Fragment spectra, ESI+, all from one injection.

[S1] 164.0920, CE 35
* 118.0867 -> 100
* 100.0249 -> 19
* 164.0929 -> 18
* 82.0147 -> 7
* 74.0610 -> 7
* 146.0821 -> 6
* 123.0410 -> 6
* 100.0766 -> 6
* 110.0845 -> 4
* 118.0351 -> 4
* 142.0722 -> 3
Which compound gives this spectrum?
[M+H]+ of C6H13NO4; best candidate, uncertain: Bicine, O=C(O)CN(CCO)CCO. (p = 0.57). Eluted at 5.7 min.
Ranked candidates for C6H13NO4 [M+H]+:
  Bicine, O=C(O)CN(CCO)CCO: 57%
  2-[[(2S)-1,1-dihydroxypropan-2-yl]amino]propanoic acid, CC(NC(C)C(O)O)C(=O)O: 12%
  not listed: 31%
Peaks:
  74.0610 C3H8NO+ (C3H6O3 lost)
  100.0766 C5H10NO+ (CH2O2 + H2O lost)
  118.0867 C5H12NO2+ (CH2O2 lost)
  146.0821 C6H12NO3+ (H2O lost)
  164.0929 C6H14NO4+ precursor

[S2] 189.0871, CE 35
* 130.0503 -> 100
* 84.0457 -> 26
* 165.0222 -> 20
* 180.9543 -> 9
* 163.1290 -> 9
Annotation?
Likely Aceglutamide, CC(=O)NC(CCC(N)=O)C(=O)O or a close isomer (C7H12N2O4, [M+H]+). Class: Carboxylic acids and derivatives. (p = 0.83) The spectrum may be mixed. Eluted at 5.9 min.
Ranked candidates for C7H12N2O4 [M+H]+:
  Aceglutamide, CC(=O)NC(CCC(N)=O)C(=O)O: 48%
  not listed: 52%
Peaks:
  84.0457 C4H6NO+ (C3H7NO3 lost)
  130.0503 C5H8NO3+ (C2H5NO lost)

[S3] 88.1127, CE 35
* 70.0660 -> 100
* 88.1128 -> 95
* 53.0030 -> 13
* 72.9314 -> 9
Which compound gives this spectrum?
Ion formula probably C5H14N+. Eluted at 6.0 min.

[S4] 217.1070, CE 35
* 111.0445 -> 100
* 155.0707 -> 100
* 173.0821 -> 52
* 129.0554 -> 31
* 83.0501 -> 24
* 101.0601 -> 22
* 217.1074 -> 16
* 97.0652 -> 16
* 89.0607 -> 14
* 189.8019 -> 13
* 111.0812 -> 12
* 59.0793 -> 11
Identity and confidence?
Tentatively Lactone G (AA-DEG), O=C1CCCCC(=O)OCCOCCO1 or a related isomer (C10H16O5, [M+H]+). (p = 0.60). Eluted at 6.0 min.
Ranked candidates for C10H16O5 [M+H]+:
  Lactone G (AA-DEG), O=C1CCCCC(=O)OCCOCCO1: 30%
  not listed: 70%
Peaks:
  83.0501 C5H7O+ (C5H10O4 lost)
  89.0607 C4H9O2+ (C6H8O3 lost)
  97.0652 C6H9O+ (C4H8O4 lost)
  101.0601 C5H9O2+ (C5H8O3 lost)
  111.0445 C6H7O2+ (C4H10O3 lost)
  111.0812 C7H11O+ (C3H6O4 lost)
  129.0554 C6H9O3+ (C4H8O2 lost)
  155.0707 C8H11O3+ (C2H6O2 lost)
  173.0821 C8H13O4+ (C2H4O lost)
  217.1074 C10H17O5+ precursor

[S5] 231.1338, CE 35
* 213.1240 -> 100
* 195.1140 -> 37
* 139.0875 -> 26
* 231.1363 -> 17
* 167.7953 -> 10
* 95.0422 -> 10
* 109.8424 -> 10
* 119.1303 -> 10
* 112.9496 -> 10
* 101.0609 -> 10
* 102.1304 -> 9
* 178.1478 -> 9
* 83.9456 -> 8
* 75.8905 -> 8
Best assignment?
Losses from the precursor: H2O to 213.1240, 2 H2O to 195.1140. Candidate ion formulas, none certain: C10H19N2O4+ (score 0.88, explains 47%). If right, neutral C10H18N2O4, [M+H]+. Assuming C10H19N2O4+: peaks explained: 213.1240 C10H17N2O3+, 195.1140 C10H15N2O2+, 139.0875 C7H11N2O+, 101.0609 C5H9O2+. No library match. Eluted at 6.1 min.

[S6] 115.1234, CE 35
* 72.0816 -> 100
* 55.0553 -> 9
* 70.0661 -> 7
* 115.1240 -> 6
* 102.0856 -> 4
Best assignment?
Ion C6H15N2+, likely [M+H]+ of C6H14N2; structure open. (p = 0.74). Eluted at 6.1 min.
Peaks:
  55.0553 C4H7+ (C2H8N2 lost)
  70.0661 C4H8N+ (C2H7N lost)
  72.0816 C4H10N+ (C2H5N lost)
  115.1240 C6H15N2+ precursor

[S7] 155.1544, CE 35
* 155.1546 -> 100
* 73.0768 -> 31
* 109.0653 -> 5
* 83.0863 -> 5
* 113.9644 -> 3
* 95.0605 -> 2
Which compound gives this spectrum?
Ion C9H19N2+, likely [M+H]+ of C9H18N2; structure open. (p = 0.74). Eluted at 6.2 min.
Peaks:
  73.0768 C3H9N2+ (C6H10 lost)
  83.0863 C6H11+ (C3H8N2 lost)
  155.1546 C9H19N2+ precursor

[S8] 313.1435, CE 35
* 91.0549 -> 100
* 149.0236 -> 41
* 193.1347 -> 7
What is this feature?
Likely Benzyl butyl phthalate, CCCCOC(=O)c1ccccc1C(=O)OCc1ccccc1 or a close isomer (C19H20O4, [M+H]+). Class: Benzene and substituted derivatives. (p = 0.86). Eluted at 6.2 min.
Ranked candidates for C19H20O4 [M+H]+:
  Benzyl butyl phthalate, CCCCOC(=O)c1ccccc1C(=O)OCc1ccccc1: 86%
  not listed: 14%
Peaks:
  91.0549 C7H7+
  149.0236 C8H5O3+ (C11H16O lost)

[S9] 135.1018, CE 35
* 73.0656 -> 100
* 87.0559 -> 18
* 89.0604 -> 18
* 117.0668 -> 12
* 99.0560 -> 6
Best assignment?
Tentatively 2-(2-Ethoxyethoxy)ethanol, CCOCCOCCO or a related isomer (C6H14O3, [M+H]+). Class: Organooxygen compounds. (p = 0.52). Eluted at 6.2 min.
Ranked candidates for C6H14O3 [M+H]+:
  2-(2-Ethoxyethoxy)ethanol, CCOCCOCCO: 47%
  not listed: 53%
Peaks:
  73.0656 C4H9O+ (C2H6O2 lost)
  89.0604 C4H9O2+ (C2H6O lost)

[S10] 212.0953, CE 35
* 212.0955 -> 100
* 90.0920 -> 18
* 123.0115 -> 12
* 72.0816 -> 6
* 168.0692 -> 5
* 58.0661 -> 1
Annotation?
The ion is C7H18NO4S+. Class: Organic sulfonic acids and derivatives. (p = 1.00). Eluted at 6.3 min.
Ranked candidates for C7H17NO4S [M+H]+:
  C[N+](C)(CCO)CCCS(=O)(=O)[O-]: 30%
  not listed: 70%
Peaks:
  72.0816 C4H10N+ (C3H8O4S lost)
  90.0920 C4H12NO+ (C3H6O3S lost)
  123.0115 C3H7O3S+ (C4H11NO lost)
  168.0692 C5H14NO3S+ (C2H4O lost)
  212.0955 C7H18NO4S+ precursor

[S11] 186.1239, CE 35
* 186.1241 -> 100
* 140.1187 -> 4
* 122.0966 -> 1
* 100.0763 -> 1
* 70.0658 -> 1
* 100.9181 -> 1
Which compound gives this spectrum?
Ion formula probably C8H16N3O2+. (p = 0.62). Eluted at 6.3 min.
Peaks:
  70.0658 C4H8N+ (C4H8N2O2 lost)
  100.0763 C5H10NO+ (C3H6N2O lost)
  140.1187 C7H14N3+ (CH2O2 lost)
  186.1241 C8H16N3O2+ precursor

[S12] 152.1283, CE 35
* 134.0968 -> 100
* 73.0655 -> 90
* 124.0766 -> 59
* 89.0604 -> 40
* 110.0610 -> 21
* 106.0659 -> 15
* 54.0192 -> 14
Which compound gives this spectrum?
The ion is C6H18NO3+. The spectrum may be mixed. Eluted at 6.3 min.

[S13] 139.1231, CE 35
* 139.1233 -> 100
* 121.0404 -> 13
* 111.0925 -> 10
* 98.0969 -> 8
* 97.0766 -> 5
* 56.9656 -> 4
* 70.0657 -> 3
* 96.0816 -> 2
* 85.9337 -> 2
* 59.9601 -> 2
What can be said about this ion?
Ion formula probably C8H15N2+. (p = 0.82) The spectrum may be mixed. Eluted at 6.3 min.
Peaks:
  70.0657 C4H8N+ (C4H7N lost)
  96.0816 C6H10N+ (C2H5N lost)
  97.0766 C5H9N2+ (C3H6 lost)
  98.0969 C6H12N+ (C2H3N lost)
  111.0925 C6H11N2+ (C2H4 lost)
  139.1233 C8H15N2+ precursor

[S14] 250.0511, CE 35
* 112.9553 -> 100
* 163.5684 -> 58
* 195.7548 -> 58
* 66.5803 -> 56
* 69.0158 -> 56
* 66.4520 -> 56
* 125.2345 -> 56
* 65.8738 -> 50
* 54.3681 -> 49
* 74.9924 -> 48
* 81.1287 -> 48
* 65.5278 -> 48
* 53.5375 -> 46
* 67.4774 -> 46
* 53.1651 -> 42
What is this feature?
Ion formula probably C7H17KNO4S+. This ion alone may not settle the call. Much of the strong signal is not assigned to this ion. Eluted at 6.4 min.

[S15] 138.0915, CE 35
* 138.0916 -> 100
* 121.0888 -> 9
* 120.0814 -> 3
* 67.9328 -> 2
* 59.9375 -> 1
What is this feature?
Ion C8H12NO+, likely [M+H]+ of C8H11NO; structure open. (p = 0.89). Eluted at 6.4 min.
Ranked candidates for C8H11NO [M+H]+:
  N-methyl-N-(2-methylphenyl)hydroxylamine, Cc1ccccc1N(C)O: 14%
  N-(2,6-dimethylphenyl)hydroxylamine, Cc1cccc(C)c1NO: 6%
  not listed: 80%
Peaks:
  120.0814 C8H10N+ (H2O lost)
  138.0916 C8H12NO+ precursor

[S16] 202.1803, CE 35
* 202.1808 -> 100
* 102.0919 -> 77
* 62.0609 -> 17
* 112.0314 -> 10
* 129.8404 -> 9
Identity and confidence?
Likely 4-Hydroxy-1-(2-hydroxyethyl)-2,2,6,6-tetramethylpiperidine, CC1(C)CC(O)CC(C)(C)N1CCO (C11H23NO2, [M+H]+). (p = 0.81). Eluted at 6.5 min.
Ranked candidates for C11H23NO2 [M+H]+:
  4-Hydroxy-1-(2-hydroxyethyl)-2,2,6,6-tetramethylpiperidine, CC1(C)CC(O)CC(C)(C)N1CCO: 81%
  not listed: 19%
Peaks:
  62.0609 C2H8NO+ (C9H16O lost)
  102.0919 C5H12NO+ (C6H12O lost)
  202.1808 C11H24NO2+ precursor

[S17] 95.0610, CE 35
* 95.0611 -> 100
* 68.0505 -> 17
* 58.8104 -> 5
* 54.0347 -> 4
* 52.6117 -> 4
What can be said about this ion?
Ion C5H7N2+, likely [M+H]+ of C5H6N2; structure open. (p = 0.86). Eluted at 6.5 min.
Ranked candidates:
  2-methylpyrazine, Cc1cnccn1 as [M+H]+: 28%
  (1-methylimidazol-4-yl)methanol, Cn1cnc(CO)c1 as [M+H-H2O]+: 6%
  not listed: 66%
Peaks:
  54.0347 C3H4N+ (C2H3N lost)
  68.0505 C4H6N+ (HCN lost)
  95.0611 C5H7N2+ precursor

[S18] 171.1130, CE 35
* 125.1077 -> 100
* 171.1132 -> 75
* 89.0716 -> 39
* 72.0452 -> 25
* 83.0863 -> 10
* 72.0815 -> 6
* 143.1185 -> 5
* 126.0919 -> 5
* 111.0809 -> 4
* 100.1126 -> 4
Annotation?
Ion C8H15N2O2+, likely [M+H]+ of C8H14N2O2; structure open. Class: Carboxylic acids and derivatives. (p = 0.83) The spectrum may be mixed. Eluted at 6.6 min.
Peaks:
  72.0452 C3H6NO+ (C5H9NO lost)
  72.0815 C4H10N+ (C4H5NO2 lost)
  83.0863 C6H11+ (C2H4N2O2 lost)
  89.0716 C3H9N2O+ (C5H6O lost)
  111.0809 C7H11O+ (CH4N2O lost)
  125.1077 C7H13N2+ (CH2O2 lost)
  126.0919 C7H12NO+ (CH3NO lost)
  143.1185 C7H15N2O+ (CO lost)
  171.1132 C8H15N2O2+ precursor

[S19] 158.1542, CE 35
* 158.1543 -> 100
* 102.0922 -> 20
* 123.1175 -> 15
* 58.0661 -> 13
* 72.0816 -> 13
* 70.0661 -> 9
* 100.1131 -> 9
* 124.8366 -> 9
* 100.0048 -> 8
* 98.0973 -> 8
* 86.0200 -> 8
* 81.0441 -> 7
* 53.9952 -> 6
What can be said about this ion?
Ion formula probably C9H20NO+. (p = 0.90). Eluted at 6.6 min.
Peaks:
  58.0661 C3H8N+ (C6H12O lost)
  70.0661 C4H8N+ (C5H12O lost)
  72.0816 C4H10N+ (C5H10O lost)
  98.0973 C6H12N+ (C3H8O lost)
  100.1131 C6H14N+ (C3H6O lost)
  102.0922 C5H12NO+ (C4H8 lost)
  123.1175 C9H15+ (H2O + NH3 lost)
  158.1543 C9H20NO+ precursor

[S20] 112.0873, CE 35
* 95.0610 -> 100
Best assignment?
Ion C5H10N3+, likely [M+H]+ of C5H9N3; structure open. This scan alone may not settle the call. (p = 0.73). Eluted at 6.7 min.
Ranked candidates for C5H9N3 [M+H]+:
  Betazole, NCCc1ccn[nH]1: 27%
  Histamine, NCCc1c[nH]cn1: 4%
  2,5-dihydro-1H-pyrrole-2-carboximidamide, N=C(N)C1C=CCN1: 3%
  not listed: 66%
Peaks:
  95.0610 C5H7N2+ (NH3 lost)

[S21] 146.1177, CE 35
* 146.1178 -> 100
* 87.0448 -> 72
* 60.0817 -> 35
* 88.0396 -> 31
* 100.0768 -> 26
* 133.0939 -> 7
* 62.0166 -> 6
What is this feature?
Losses from the precursor: C2H6O to 100.0768, C3H9N to 87.0448. Candidate ion formulas, none certain: C7H16NO2+ (score 0.85, explains 91%). Assuming C7H16NO2+: fragments: 100.0768 C5H10NO+, 88.0396 C3H6NO2+, 87.0448 C4H7O2+, 60.0817 C3H10N+. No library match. Eluted at 6.7 min.

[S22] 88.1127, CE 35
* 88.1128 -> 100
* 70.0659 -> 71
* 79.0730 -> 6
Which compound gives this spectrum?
The ion is C5H14N+. This scan alone may not settle the call. Eluted at 6.8 min.

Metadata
Organism or sample type: Mus musculus
Mass spectrometer: Thermo Q Exactive Orbitrap
Sample: treatment: IL-2 and IL-15 stimulation; material: primary NK cells from spleen
Dataset: Primary human and mouse NK cell metabolomics
